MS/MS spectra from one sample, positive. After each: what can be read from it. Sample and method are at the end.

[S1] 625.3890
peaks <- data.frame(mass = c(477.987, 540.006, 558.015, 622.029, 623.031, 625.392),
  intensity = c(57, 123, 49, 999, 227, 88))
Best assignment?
Best ion formula, uncertain: C32H58NaO10+. This ion alone may not settle the call. Some main peaks are unassigned, so the spectrum may be mixed. Elutes at 10.0 min.

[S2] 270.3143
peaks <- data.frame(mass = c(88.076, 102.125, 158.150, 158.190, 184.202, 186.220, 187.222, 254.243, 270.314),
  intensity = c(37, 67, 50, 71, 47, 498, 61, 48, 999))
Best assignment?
Ion formula C18H40N+; adduct and structure open. Class: Organonitrogen compounds. A better scan would help confirm this. Elutes at 10.2 min.
Peak assignments: 158.190: C10H24N+ | 184.202: C12H26N+ (loss of C6H14) | 186.220: C12H28N+ (loss of C6H12) | 270.314: C18H40N+ (precursor)

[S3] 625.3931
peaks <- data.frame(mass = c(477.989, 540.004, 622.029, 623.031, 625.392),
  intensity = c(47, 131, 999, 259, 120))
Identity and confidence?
Ion formula C32H58NaO10+; adduct and structure open. This ion alone may not settle the call. Some main peaks are unassigned, so the spectrum may be mixed. Elutes at 10.5 min.

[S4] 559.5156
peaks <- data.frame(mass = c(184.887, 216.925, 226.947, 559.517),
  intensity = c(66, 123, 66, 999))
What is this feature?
Reads as inorganic or metal-containing ion. A better scan would help confirm this. Elutes at 10.6 min.

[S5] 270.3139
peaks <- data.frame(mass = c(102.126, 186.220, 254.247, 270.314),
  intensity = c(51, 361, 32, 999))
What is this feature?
Best ion formula, uncertain: C18H40N+. Class: Organonitrogen compounds. Elutes at 10.8 min.
Peak assignments: 102.126: C6H16N+ | 186.220: C12H28N+ (loss of C6H12) | 270.314: C18H40N+ (precursor)

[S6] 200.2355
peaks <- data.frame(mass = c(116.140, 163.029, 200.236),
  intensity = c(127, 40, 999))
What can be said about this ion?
Best ion formula, uncertain: C13H30N+. A better scan would help confirm this. Elutes at 10.9 min.

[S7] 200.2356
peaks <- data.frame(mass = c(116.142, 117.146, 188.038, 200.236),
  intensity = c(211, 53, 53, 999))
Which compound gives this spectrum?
Best ion formula, uncertain: C13H30N+. Class: Organonitrogen compounds. Elutes at 10.9 min.
Peak assignments: 116.142: C7H18N+ (loss of C6H12) | 200.236: C13H30N+ (precursor)

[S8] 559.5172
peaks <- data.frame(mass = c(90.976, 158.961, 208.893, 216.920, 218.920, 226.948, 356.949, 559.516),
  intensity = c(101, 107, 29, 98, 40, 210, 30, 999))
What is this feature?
Reads as inorganic or metal-containing ion. Elutes at 11.1 min.

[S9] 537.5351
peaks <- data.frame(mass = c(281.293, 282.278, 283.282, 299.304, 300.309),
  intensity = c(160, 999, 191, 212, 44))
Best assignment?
[M+H]+ of C34H68N2O2; a weak lead is N-[2-(hexadecanoylamino)ethyl]hexadecanamide, CCCCCCCCCCCCCCCC(=O)NCCNC(=O)CCCCCCCCCCCCCCC or something close to it. Class: Fatty Acyls. Elutes at 11.3 min.
Peak assignments: 281.293: C18H37N2+ | 282.278: C18H36NO+ | 299.304: C18H39N2O+
Candidates for C34H68N2O2 [M+H]+, with the chance of each: N-[2-(hexadecanoylamino)ethyl]hexadecanamide, CCCCCCCCCCCCCCCC(=O)NCCNC(=O)CCCCCCCCCCCCCCC (0.68) | not listed (0.32)

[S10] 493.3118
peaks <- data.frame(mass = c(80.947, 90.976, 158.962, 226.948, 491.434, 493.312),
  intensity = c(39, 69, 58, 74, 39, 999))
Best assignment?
Ion formula C26H46NaO7+; adduct and structure open. This ion alone may not settle the call. Elutes at 11.4 min.

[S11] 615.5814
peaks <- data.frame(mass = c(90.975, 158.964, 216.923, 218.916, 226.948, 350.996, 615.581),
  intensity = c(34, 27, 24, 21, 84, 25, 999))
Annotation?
Reads as inorganic or metal-containing ion. Elutes at 11.6 min.

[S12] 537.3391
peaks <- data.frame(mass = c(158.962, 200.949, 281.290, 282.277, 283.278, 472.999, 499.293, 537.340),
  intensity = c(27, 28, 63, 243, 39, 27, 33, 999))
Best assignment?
Best ion formula, uncertain: C30H49O8+. A better scan would help confirm this. Elutes at 11.8 min.

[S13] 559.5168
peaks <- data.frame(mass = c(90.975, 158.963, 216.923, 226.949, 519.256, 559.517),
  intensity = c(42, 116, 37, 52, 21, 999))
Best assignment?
Reads as inorganic or metal-containing ion. A better scan would help confirm this. Elutes at 11.9 min.

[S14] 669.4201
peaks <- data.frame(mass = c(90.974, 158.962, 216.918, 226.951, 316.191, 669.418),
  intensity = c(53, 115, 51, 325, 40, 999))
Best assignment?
Ion formula C34H62NaO11+; adduct and structure open. This ion alone may not settle the call. Elutes at 11.9 min.

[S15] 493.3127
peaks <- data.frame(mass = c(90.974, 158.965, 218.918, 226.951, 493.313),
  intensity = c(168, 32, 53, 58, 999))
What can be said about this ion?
Ion formula C26H46NaO7+; adduct and structure open. This ion alone may not settle the call. Elutes at 12.0 min.

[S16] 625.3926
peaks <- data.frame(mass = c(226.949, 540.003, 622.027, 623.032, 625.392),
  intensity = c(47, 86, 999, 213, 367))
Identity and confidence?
Ion formula C32H58NaO10+; adduct and structure open. This ion alone may not settle the call. Some main peaks are unassigned, so the spectrum may be mixed. Elutes at 12.0 min.

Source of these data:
Source: Homo sapiens
MS platform: maXis
Preparation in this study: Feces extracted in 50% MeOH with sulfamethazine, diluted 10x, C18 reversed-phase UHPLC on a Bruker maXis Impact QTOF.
Method: C18 RP-UHPLC, Bruker maXis Impact
Clinical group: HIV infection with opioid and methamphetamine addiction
Extract: 50% methanol
Material: feces
Treatment: no buffer
Study: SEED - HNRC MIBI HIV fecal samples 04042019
Keywords: CMI, SEED, HIV, fecal, Human
